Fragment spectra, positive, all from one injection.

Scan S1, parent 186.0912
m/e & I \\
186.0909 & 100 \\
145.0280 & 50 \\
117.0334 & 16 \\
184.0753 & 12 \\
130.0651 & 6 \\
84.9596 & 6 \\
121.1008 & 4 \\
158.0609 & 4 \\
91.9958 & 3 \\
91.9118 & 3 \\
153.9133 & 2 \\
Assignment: Ion formula C12H12NO+; adduct and structure open. This scan alone may not settle the call. Observed at 173 s.

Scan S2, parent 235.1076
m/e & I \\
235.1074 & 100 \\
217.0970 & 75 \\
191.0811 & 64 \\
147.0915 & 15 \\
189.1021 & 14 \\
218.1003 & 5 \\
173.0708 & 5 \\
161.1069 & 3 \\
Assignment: [M+H]+ of C12H14N2O3; best candidate, uncertain: 4-(2-hydroxyethyl)-6,7-dimethyl-1H-quinoxaline-2,3-dione, Cc1cc2[nH]c(=O)c(=O)n(CCO)c2cc1C. Estimated probability 0.56. Observed at 174 s.
Annotated peaks: 147.0915 C9H11N2+ (loss of C3H4O3); 161.1069 C10H13N2+ (loss of C2H2O3); 173.0708 C10H9N2O+ (loss of C2H6O2); 189.1021 C11H13N2O+ (loss of CH2O2); 191.0811 C10H11N2O2+ (loss of C2H4O); 217.0970 C12H13N2O2+ (loss of H2O); 235.1074 C12H15N2O3+ precursor
Possible structures for C12H14N2O3 [M+H]+ (probability): 4-(2-hydroxyethyl)-6,7-dimethyl-1H-quinoxaline-2,3-dione, Cc1cc2[nH]c(=O)c(=O)n(CCO)c2cc1C, p=0.56; not listed, p=0.44

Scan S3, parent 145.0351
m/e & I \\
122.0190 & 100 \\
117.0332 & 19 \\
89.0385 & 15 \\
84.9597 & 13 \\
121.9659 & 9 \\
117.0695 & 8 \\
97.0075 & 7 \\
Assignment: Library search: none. No formula scored well. Observed at 174 s.

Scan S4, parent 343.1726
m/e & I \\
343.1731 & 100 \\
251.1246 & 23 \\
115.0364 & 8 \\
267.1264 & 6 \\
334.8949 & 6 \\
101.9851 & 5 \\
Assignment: Best ion formula, uncertain: C15H28NaO7+. Estimated probability 0.66. Observed at 175 s.
Annotated peaks: 115.0364 C3H8NaO3+; 251.1246 C12H20NaO4+ (loss of C3H8O3); 343.1731 C15H28NaO7+ precursor

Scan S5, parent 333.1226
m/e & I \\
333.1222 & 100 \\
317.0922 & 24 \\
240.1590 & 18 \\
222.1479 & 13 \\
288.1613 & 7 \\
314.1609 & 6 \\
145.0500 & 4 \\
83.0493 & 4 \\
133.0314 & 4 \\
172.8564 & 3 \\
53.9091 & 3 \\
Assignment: Best ion formula, uncertain: C20H17N2O3+. This scan alone may not settle the call. Observed at 176 s.

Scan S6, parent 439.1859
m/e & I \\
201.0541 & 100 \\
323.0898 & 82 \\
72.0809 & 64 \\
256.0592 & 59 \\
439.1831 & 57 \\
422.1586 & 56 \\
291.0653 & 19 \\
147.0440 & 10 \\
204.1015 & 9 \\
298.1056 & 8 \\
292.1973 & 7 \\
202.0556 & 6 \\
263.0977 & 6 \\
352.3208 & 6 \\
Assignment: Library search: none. Candidate ion formulas, none certain: C16H31N4O8S+ 0.12. Losses from the precursor: NH3 to 422.1586. Fragments with one fitting formula: 72.0809 C4H10N+. Observed at 177 s.

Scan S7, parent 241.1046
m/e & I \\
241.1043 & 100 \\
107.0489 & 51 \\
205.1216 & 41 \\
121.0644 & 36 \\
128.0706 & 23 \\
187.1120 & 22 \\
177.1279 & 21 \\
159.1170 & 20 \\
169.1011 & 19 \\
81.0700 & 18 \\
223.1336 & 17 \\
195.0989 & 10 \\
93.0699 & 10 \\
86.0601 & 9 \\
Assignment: Best ion formula, uncertain: C10H18NaO5+. Another ion of the same compound would help confirm this. Observed at 178 s.

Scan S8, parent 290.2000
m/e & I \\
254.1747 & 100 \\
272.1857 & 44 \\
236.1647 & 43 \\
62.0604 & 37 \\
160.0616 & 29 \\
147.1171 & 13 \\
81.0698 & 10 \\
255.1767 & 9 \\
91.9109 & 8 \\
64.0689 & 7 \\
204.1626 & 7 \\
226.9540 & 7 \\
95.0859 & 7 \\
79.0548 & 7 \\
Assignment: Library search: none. No formula scored well. Fragments with one fitting formula: 95.0859 C7H11+, 81.0698 C6H9+, 79.0548 C6H7+, 62.0604 C2H8NO+. Observed at 180 s.

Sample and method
Organism: Mus musculus
Acquired on: Q Exactive
Sample: extract: methanol-water (1:1); treatment: BBS (control); sleep: sleep deprivation; method: C18 reverse phase, positive mode, Q Exactive; material: stool; strain: C57BL/6N; latitude and longitude as deposited: 42.06 N, 87.67 W; time: pre sleep deprivation
Study: ONR Primary - Stool
MassIVE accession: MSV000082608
